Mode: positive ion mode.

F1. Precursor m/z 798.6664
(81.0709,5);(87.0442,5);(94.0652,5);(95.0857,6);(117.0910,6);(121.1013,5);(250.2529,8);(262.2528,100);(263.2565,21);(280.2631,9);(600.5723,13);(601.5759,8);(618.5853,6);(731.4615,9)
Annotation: Fragments with one fitting formula: 117.0910 C6H13O2+, 95.0857 C7H11+, 94.0652 C6H8N+, 87.0442 C4H7O2+. It comes off at 391 s.

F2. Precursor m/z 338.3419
(81.0701,40) C6H9+;(83.0857,64) C6H11+;(95.0856,41) C7H11+;(97.1013,64) C7H13+;(100.0758,20) C5H10NO+;(109.1013,30) C8H13+;(111.1169,32) C8H15+;(114.0915,23) C6H12NO+;(121.1013,27) C9H13+;(135.1169,35) C10H15+;(149.1326,26) C11H17+ loss of C11H27NO;(303.3042,36) C22H39+ loss of H2O + NH3;(321.3150,42) C22H41O+ loss of NH3;(338.3417,100) C22H44NO+ precursor
Annotation: C22H44NO+; most likely C22H43NO as [M+H]+. No structure assigned. Likely class: Fatty Acyls. Confidence 0.98. It comes off at 372 s.

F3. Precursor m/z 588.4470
(121.0648,5) C8H9O+;(139.0754,8) C8H11O2+;(149.0598,8) C9H9O2+;(167.0706,10) C9H11O3+;(177.0550,6) C10H9O3+;(185.0809,7) C9H13O4+;(195.0654,15) C10H11O4+;(213.0760,100) C10H13O5+;(214.0793,13);(269.1382,9) C14H21O5+;(287.1483,5) C14H23O6+
Annotation: C32H62NO8+; most likely C32H58O8 as [M+NH4]+. No structure assigned. Likely class: Carboxylic acids and derivatives. Confidence 0.87. It comes off at 367 s.
Structure candidates for C32H58O8 [M+NH4]+, most likely first: tris(2-ethylhexyl) 2-acetyloxypropane-1,2,3-tricarboxylate, CCCCC(CC)COC(=O)CC(CC(=O)OCC(CC)CCCC)(OC(C)=O)C(=O)OCC(CC)CCCC (0.27); none of these (0.73)

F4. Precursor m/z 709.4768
(81.0701,21) C6H9+;(87.0442,21) C4H7O2+;(95.0857,25) C7H11+;(102.0676,17);(109.1014,11) C8H13+;(117.0911,16) C6H13O2+;(124.0809,13);(134.9819,100) CH5NaO4P+;(308.1486,12);(575.5037,13) C37H67O4+ loss of CH4NaO4P;(597.4859,59);(598.4895,29);(599.5016,21) C37H68NaO4+ loss of CH3O4P;(709.4789,21) C38H71NaO8P+ precursor
Annotation: Tentatively CCCCCC=CCC=CCCCCCCCCCC(=O)OC(COC(=O)CCCCCCCCCCCCC)COP(=O)(O)OC or a related isomer (C38H71O8P, [M+Na]+). Confidence 0.52. It comes off at 368 s.
Structure candidates for C38H71O8P [M+Na]+, most likely first: CCCCCC=CCC=CCCCCCCCC(=O)OC(COC(=O)CCCCCCCCCCCCCCC)COP(=O)(O)OC (0.21); CCCC=CCC=CCCCCCCCC(=O)OC(COC(=O)CCCCCCCCCCCCCCCCC)COP(=O)(O)OC (0.04); CCCCCC=CCC=CCCCCCCCCCC(=O)OC(COC(=O)CCCCCCCCCCCCC)COP(=O)(O)OC (0.03); CCCCCCC=CCC=CCCCCCCCC(=O)OC(COC(=O)CCCCCCCCCCCCCC)COP(=O)(O)OC (0.03); none of these (0.69)

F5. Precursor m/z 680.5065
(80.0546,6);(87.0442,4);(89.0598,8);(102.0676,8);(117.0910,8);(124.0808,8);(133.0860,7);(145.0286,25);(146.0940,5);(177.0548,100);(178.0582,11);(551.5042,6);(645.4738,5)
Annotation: Fragments with one fitting formula: 133.0860 C6H13O3+, 117.0910 C6H13O2+, 89.0598 C4H9O2+. It comes off at 383 s.

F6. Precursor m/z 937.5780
(81.0709,77) C6H9+;(93.0709,52) C7H9+;(95.0865,77) C7H11+;(109.1023,27);(121.1021,23) C9H13+;(277.2210,77);(335.2226,39) C20H31O4+;(378.1957,30);(447.3517,28);(497.3185,29);(519.2999,29);(613.4968,82);(659.3751,53);(681.3464,100)
Annotation: Tentative composition C49H87NaO13P+. Likely class: Glycerophospholipids. Confidence 0.83. It comes off at 391 s.

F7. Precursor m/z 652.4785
(145.0286,24) C9H5O2+;(177.0548,100) C10H9O3+;(178.0582,11);(617.4416,6) C37H61O7+ loss of H2O + NH3
Annotation: Tentatively COc1cc(C=CC(=O)OCCCCCCCCCCCCCCCCCCCCCCCC(=O)OCC(O)CO)ccc1O or a related isomer (C37H62O8, [M+NH4]+). Likely class: Cinnamic acids and derivatives. Confidence 0.51. It comes off at 366 s.
Structure candidates for C37H62O8 [M+NH4]+, most likely first: COc1cc(C=CC(=O)OCCCCCCCCCCCCCCCCCCCCCCCC(=O)OCC(O)CO)ccc1O (0.30); COc1cc(C=CC(=O)OCC(O)COC(=O)CCCCCCCCCCCCCCCCCCCCCCCO)ccc1O (in silico) (0.09); none of these (0.61)

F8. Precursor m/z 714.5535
(81.0701,6) C6H9+;(93.0700,5) C7H9+;(94.0653,5) C6H8N+;(95.0856,6) C7H11+;(102.0677,5);(121.1013,5) C9H13+;(245.2265,5) C18H29+;(250.2529,8) C17H32N+;(262.2529,100) C18H32N+;(263.2565,23);(280.2631,7) C18H34NO+;(516.4782,14) C34H62NO2+ loss of C6H14O7;(517.4818,6);(534.4880,8) C34H64NO3+ loss of C6H12O6
Annotation: Tentatively the lipid HexCer 34:2;O3 (C40H75NO9, [M+H]+). Confidence 0.50. It comes off at 380 s.

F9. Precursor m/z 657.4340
(80.0546,13);(81.0707,7) C6H9+;(87.0443,10) C4H7O2+;(89.0598,23);(102.0677,12);(117.0912,17) C6H13O2+;(124.0809,17);(133.0861,22);(146.0941,10);(168.1071,10);(175.1352,7);(177.1122,12);(190.1206,10);(657.4337,100) C37H62NaO8+ precursor
Annotation: Tentatively COc1cc(C=CC(=O)OCCCCCCCCCCCCCCCCCCCCCCCC(=O)OCC(O)CO)ccc1O or a related isomer (C37H62O8, [M+Na]+). Likely class: Cinnamic acids and derivatives. This ion alone may not settle the call. Confidence 0.51. It comes off at 367 s.

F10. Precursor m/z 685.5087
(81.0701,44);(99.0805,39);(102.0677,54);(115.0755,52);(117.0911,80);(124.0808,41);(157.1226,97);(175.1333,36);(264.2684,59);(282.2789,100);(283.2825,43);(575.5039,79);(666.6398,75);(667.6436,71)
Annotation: Fragments with one fitting formula: 157.1226 C9H17O2+, 117.0911 C6H13O2+, 115.0755 C6H11O2+, 99.0805 C6H11O+, 81.0701 C6H9+. It comes off at 388 s.

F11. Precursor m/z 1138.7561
(107.0493,26) C7H7O+;(149.0599,17) C9H9O2+;(163.1119,56) C11H15O+;(205.1227,14) C13H17O2+;(219.1747,100) C15H23O+;(220.1782,15);(415.1757,13) C23H27O7+;(563.2279,71);(564.2316,25);(619.2916,35);(675.3539,23) C40H51O9+;(676.3564,14);(729.2927,17) C41H45O12+;(731.4163,26) C44H59O9+
Annotation: Tentative composition C69H104NO12+. Confidence 0.55. It comes off at 378 s.
Structure candidates for C69H100O12 [M+NH4]+, most likely first: CC(C)(C)c1cc(CCC(=O)OC(OC(=O)CCc2cc(C(C)(C)C)c(O)c(C(C)(C)C)c2)(OC(=O)CCc2cc(C(C)(C)C)c(O)c(C(C)(C)C)c2)OC(=O)CCc2cc(C(C)(C)C)c(O)c(C(C)(C)C)c2)cc(C(C)(C)C)c1O (0.11); CC(C)(C)c1cc(CCC(=O)OCC(COC(=O)CCc2cc(C(C)(C)C)c(O)c(C(C)(C)C)c2)(COC(=O)CCc2cc(C(C)(C)C)c(O)c(C(C)(C)C)c2)COC(=O)CCc2cc(C(C)(C)C)c(O)c(C(C)(C)C)c2)ccc1O (0.09); none of these (0.80)

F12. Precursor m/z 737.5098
(80.0547,47);(87.0442,44) C4H7O2+;(89.0599,50);(102.0677,77);(117.0912,58) C6H13O2+;(124.0808,66);(133.0861,36);(134.9819,100) CH5NaO4P+;(146.0958,47);(168.1072,40);(190.1202,38);(236.1503,30);(624.5043,30);(625.5144,51)
Annotation: Tentative composition C40H75NaO8P+. This ion alone may not settle the call. Confidence 0.73. It comes off at 389 s.

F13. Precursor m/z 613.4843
(80.0548,24);(81.0702,28) C6H9+;(87.0443,31) C4H7O2+;(89.0599,100);(95.0857,29) C7H11+;(102.0676,25);(109.1026,21);(117.0912,36) C6H13O2+;(121.1025,18);(133.0861,79);(177.1127,46);(241.0722,24);(447.3555,18);(613.4845,23) C39H65O5+ precursor
Annotation: Tentative composition C39H65O5+. It comes off at 374 s.

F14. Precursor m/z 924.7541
(81.0701,29) C6H9+;(93.0701,13) C7H9+;(95.0856,34) C7H11+;(109.1014,25) C8H13+;(121.1013,16) C9H13+;(135.1170,23) C10H15+;(243.2111,14) C18H27+;(261.2213,24) C18H29O+;(279.2318,100) C18H31O2+;(280.2350,18);(297.2421,27) C18H33O3+;(557.4563,18);(575.4680,24) C36H63O5+;(593.4780,16) C36H65O6+
Annotation: Tentative composition C54H102NO10+. It comes off at 370 s.

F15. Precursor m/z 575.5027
(79.0544,13) C6H7+;(81.0701,90) C6H9+;(83.0857,33) C6H11+;(85.1013,31) C6H13+;(93.0699,19) C7H9+;(95.0856,100) C7H11+;(97.1013,20) C7H13+;(107.0856,16) C8H11+;(109.1013,51) C8H13+;(121.1013,15) C9H13+;(123.1168,24) C9H15+;(137.1327,11) C10H17+;(447.3465,16) C28H47O4+ loss of C9H20;(575.5039,94) C37H67O4+ precursor
Annotation: Tentative composition C37H67O4+. This spectrum alone may not be enough to confirm it. Confidence 0.66. It comes off at 368 s.

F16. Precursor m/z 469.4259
(81.0701,26) C6H9+;(83.0857,33) C6H11+;(85.1013,26) C6H13+;(95.0856,35) C7H11+;(97.1014,34) C7H13+;(109.1013,22) C8H13+;(111.1169,16) C8H15+;(121.1012,14) C9H13+;(135.1170,15) C10H15+;(149.1345,11);(163.1505,10);(377.3778,16) C26H49O+ loss of C3H8O3;(451.4149,18) C29H55O3+ loss of H2O;(469.4254,100) C29H57O4+ precursor
Annotation: Tentatively the lipid MG 26:1 (C29H56O4, [M+H]+). Confidence 0.52. It comes off at 367 s.

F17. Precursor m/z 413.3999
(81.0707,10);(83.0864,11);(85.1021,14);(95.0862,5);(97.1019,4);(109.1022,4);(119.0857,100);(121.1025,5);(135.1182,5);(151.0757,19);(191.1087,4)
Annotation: Candidate ion formulas, none certain: C26H53O3+, score 0.60. The first would be C26H52O3 as [M+H]+. Under C26H53O3+: main product ions: 119.0857 C9H11+, 109.1022 C8H13+, 97.1019 C7H13+, 95.0862 C7H11+, 85.1021 C6H13+, 83.0864 C6H11+, 81.0707 C6H9+. It comes off at 385 s.

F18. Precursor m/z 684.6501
(80.0547,15);(89.0599,15);(102.0678,23);(117.0912,29) C6H13O2+;(124.0808,18);(146.0939,19);(157.1225,17) C9H17O2+;(264.2687,59) C18H34N+;(282.2790,100) C18H36NO+;(283.2822,24);(300.2893,28) C18H38NO2+;(648.6308,16) C42H82NO3+ loss of 2 H2O;(666.6404,79) C42H84NO4+ loss of H2O;(667.6440,47)
Annotation: C42H86NO5+; most likely C42H85NO5 as [M+H]+. No structure assigned. Confidence 0.99. It comes off at 390 s.

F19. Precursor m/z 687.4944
(80.0547,34);(81.0701,48) C6H9+;(87.0442,27) C4H7O2+;(89.0598,37);(95.0857,51) C7H11+;(102.0677,58);(117.0912,44) C6H13O2+;(124.0809,38);(133.0861,37);(146.0939,35);(168.1072,32);(190.1200,27);(575.5038,100) C37H67O4+ loss of CH5O4P;(576.5070,45)
Annotation: C38H72O8P+; most likely C38H71O8P as [M+H]+. No structure assigned. This scan alone may not settle the call. Confidence 0.78. It comes off at 381 s.
Structure candidates for C38H71O8P [M+H]+, most likely first: CCCCCC=CCC=CCCCCCCCC(=O)OC(COC(=O)CCCCCCCCCCCCCCC)COP(=O)(O)OC (0.15); CCCCCCCC=CCCCCCCCC(=O)OCC(COP(=O)(O)OC)OC(=O)CCCCCCCC=CCCCCCCC (0.03); none of these (0.82)

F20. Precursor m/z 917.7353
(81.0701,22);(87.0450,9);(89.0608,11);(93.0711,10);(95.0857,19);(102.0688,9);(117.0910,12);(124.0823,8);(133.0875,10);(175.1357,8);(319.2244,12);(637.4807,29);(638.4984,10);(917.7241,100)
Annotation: Fragments with one fitting formula: 117.0910 C6H13O2+, 95.0857 C7H11+, 81.0701 C6H9+. It comes off at 391 s.

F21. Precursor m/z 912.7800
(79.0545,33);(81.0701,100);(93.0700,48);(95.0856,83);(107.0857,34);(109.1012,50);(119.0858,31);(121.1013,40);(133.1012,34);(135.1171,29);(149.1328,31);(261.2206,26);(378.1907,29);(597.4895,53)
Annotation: Fragments with one fitting formula: 149.1328 C11H17+, 135.1171 C10H15+, 133.1012 C10H13+, 121.1013 C9H13+, 119.0858 C9H11+, 109.1012 C8H13+, 107.0857 C8H11+, 95.0856 C7H11+, 93.0700 C7H9+, 81.0701 C6H9+, 79.0545 C6H7+. It comes off at 389 s.

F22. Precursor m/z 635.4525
(80.0548,5);(87.0443,5) C4H7O2+;(89.0598,14);(102.0678,5);(103.0390,7) C4H7O3+;(117.0910,6) C6H13O2+;(133.0860,10);(145.0286,29) C9H5O2+;(177.0548,100) C10H9O3+;(177.1148,5);(178.0583,13)
Annotation: Tentatively COc1cc(C=CC(=O)OCCCCCCCCCCCCCCCCCCCCCCCC(=O)OCC(O)CO)ccc1O or a related isomer (C37H62O8, [M+H]+). Confidence 0.51. It comes off at 369 s.
Structure candidates for C37H62O8 [M+H]+, most likely first: COc1cc(C=CC(=O)OCCCCCCCCCCCCCCCCCCCCCCCC(=O)OCC(O)CO)ccc1O (0.24); COc1cc(C=CC(=O)OCC(O)COC(=O)CCCCCCCCCCCCCCCCCCCCCCCO)ccc1O (in silico) (0.03); none of these (0.73)

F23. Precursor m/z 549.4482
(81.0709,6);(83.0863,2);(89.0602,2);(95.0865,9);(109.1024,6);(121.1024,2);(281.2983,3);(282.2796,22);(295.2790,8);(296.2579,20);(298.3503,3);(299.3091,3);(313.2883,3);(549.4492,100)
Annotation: Composition C32H62NaO5+; not identified further. This scan alone may not settle the call. It comes off at 382 s.

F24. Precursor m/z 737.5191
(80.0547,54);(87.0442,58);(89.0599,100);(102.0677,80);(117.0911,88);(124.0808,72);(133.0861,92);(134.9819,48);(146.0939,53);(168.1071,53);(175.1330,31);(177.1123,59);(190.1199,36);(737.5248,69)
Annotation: Fragments with one fitting formula: 133.0861 C6H13O3+, 117.0911 C6H13O2+, 89.0599 C4H9O2+, 87.0442 C4H7O2+. Commonly read as 133.0861 (polyethylene glycol unit), 89.0599 (polyethylene glycol unit), though other structures fit. It comes off at 377 s.

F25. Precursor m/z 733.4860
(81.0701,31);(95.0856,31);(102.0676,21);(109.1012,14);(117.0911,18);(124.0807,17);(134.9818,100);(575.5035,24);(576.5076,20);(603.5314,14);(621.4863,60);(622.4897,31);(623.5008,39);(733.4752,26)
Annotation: Fragments with one fitting formula: 117.0911 C6H13O2+, 109.1012 C8H13+, 95.0856 C7H11+, 81.0701 C6H9+. It comes off at 390 s.

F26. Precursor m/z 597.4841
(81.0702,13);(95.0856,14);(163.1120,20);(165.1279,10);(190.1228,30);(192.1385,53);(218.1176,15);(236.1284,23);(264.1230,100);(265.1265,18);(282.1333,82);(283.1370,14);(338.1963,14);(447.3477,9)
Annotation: Fragments with one fitting formula: 165.1279 C11H17O+, 163.1120 C11H15O+, 95.0856 C7H11+, 81.0702 C6H9+. It comes off at 373 s.

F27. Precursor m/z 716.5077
(80.0547,77);(81.0701,45) C6H9+;(87.0443,69) C4H7O2+;(89.0598,90);(95.0857,54) C7H11+;(102.0677,100);(117.0911,92) C6H13O2+;(124.0807,90);(133.0861,56);(146.0939,80) C8H13NNa+;(168.1096,49);(190.1230,62) C12H16NO+;(536.5054,69) C34H66NO3+ loss of C6H5NaO5;(575.5048,54) C37H67O4+ loss of C3H4NNaO4
Annotation: Tentative composition C40H71NNaO8+. This ion alone may not settle the call. Confidence 0.69. It comes off at 388 s.

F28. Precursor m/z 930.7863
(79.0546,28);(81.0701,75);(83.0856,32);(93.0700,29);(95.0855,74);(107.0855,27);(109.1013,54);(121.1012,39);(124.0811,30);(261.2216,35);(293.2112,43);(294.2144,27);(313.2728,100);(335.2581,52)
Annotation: Fragments with one fitting formula: 121.1012 C9H13+, 109.1013 C8H13+, 107.0855 C8H11+, 95.0855 C7H11+, 93.0700 C7H9+, 83.0856 C6H11+, 81.0701 C6H9+, 79.0546 C6H7+. It comes off at 387 s.

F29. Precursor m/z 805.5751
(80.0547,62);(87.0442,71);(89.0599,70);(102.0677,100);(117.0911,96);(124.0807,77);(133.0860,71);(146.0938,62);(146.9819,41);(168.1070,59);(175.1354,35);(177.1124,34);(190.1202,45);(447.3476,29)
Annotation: Fragments with one fitting formula: 133.0860 C6H13O3+, 117.0911 C6H13O2+, 89.0599 C4H9O2+, 87.0442 C4H7O2+. Commonly read as 133.0860 (polyethylene glycol unit), 89.0599 (polyethylene glycol unit), though other structures fit. It comes off at 374 s.

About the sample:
Organism: Zea mays
Instrument: Q-Exactive
Preparation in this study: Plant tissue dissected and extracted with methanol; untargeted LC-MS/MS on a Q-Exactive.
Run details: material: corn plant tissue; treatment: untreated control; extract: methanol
Data set: Corn-Bacillus Interaction V
MassIVE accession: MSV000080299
